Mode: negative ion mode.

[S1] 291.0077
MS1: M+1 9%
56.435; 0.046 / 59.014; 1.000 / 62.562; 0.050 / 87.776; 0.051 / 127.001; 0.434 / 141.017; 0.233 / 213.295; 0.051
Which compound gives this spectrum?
Composition C7H14Cl2N2O4P-; not identified further. This scan alone may not settle the call. It comes off at 555 s. CE 77.

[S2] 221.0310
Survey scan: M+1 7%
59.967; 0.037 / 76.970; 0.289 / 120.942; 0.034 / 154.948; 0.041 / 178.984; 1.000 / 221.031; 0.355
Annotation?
Likely inorganic or metal-containing ion. It comes off at 556 s. CE 77.

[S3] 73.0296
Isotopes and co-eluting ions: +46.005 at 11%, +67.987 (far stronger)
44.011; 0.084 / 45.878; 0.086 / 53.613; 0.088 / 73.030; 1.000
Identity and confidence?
Composition C3H5O2-; not identified further. This scan alone may not settle the call. It comes off at 556 s. CE 77.

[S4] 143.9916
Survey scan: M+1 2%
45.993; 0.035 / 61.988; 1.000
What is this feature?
Likely salt cluster ion: C2H3NO5Na-. It comes off at 556 s. CE 77.

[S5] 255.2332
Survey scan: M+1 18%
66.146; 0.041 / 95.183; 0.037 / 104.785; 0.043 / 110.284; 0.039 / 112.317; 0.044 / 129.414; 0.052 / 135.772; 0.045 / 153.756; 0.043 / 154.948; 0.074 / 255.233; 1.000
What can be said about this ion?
Composition C16H31O2-; not identified further. This scan alone may not settle the call. It comes off at 556 s. CE 77.

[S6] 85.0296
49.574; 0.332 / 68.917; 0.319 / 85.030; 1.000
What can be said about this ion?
Composition C4H5O2-; not identified further. This scan alone may not settle the call. It comes off at 557 s. CE 77.

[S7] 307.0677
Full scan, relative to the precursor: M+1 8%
59.014; 0.385 "C2H3O2-" / 85.030; 1.000 "C4H5O2-" / 119.000; 0.102 / 123.153; 0.118 / 156.849; 0.095
Identity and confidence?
Ion formula probably C11H15O10-. It comes off at 557 s. CE 77.

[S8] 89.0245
43.019; 0.356 "C2H3O-" / 44.961; 0.109 / 89.024; 1.000 "C3H5O3- (precursor)"
Which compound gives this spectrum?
Composition C3H5O3-; not identified further. This scan alone may not settle the call. It comes off at 557 s. CE 77.

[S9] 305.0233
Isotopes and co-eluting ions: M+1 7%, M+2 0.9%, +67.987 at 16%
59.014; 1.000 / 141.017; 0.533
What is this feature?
Likely salt cluster ion: C8H12O8Na3-. It comes off at 558 s. CE 77.

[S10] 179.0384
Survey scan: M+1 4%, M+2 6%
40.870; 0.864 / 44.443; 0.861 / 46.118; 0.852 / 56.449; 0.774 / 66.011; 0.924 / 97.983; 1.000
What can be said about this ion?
Ion formula probably C6H11O4S-. This scan alone may not settle the call. It comes off at 558 s. CE 77.

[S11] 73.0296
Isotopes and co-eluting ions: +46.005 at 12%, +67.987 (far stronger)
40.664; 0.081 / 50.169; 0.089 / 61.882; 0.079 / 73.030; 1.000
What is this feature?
Ion formula probably C3H5O2-. This scan alone may not settle the call. It comes off at 560 s. CE 77.

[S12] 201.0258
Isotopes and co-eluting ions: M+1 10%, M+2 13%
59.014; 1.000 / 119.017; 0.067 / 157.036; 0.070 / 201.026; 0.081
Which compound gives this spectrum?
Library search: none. Formula candidates: C5H13O4S2- (70% of fragment height). It comes off at 560 s. CE 77.

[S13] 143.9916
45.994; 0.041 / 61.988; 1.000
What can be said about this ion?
Likely salt cluster ion: C2H3NO5Na-. It comes off at 560 s. CE 77.

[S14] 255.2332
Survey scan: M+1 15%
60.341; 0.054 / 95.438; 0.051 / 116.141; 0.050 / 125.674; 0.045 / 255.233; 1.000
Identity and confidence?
Composition C16H31O2-; not identified further. This scan alone may not settle the call. It comes off at 560 s. CE 77.

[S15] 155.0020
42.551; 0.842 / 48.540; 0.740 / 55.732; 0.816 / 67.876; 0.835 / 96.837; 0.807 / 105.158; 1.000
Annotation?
Ion formula probably C3H7O5S-. This scan alone may not settle the call. Much of the strong signal is not assigned to this ion. It comes off at 561 s. CE 77.

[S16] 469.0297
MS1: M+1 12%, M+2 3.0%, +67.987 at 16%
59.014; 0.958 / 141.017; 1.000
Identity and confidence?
Likely salt cluster ion: C12H18O12Na5-. It comes off at 561 s. CE 77.

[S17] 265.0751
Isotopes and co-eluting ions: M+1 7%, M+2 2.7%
59.014; 1.000 "C2H3O2-" / 90.731; 0.078 / 99.779; 0.067 / 127.792; 0.078 / 145.209; 0.080 / 176.953; 0.076 / 182.019; 0.084
Annotation?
Ion formula probably C10H17O6S-. It comes off at 562 s. CE 77.

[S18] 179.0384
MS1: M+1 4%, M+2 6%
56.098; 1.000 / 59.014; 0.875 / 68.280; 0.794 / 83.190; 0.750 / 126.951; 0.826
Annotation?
Ion formula probably C6H11O4S-. This scan alone may not settle the call. Much of the strong signal is not assigned to this ion. It comes off at 562 s. CE 77.

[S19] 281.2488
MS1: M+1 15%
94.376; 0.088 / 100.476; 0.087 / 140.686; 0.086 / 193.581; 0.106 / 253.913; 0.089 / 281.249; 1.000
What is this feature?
Composition C18H33O2-; not identified further. This scan alone may not settle the call. It comes off at 563 s. CE 77.

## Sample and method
Organism: Escherichia coli
Mass spectrometer: Thermo Orbitrap Exploris 240
Sample: material: bacterial cell pellet; dose: 4x MIC; time: 0 h; strain: clinical isolate
Dataset: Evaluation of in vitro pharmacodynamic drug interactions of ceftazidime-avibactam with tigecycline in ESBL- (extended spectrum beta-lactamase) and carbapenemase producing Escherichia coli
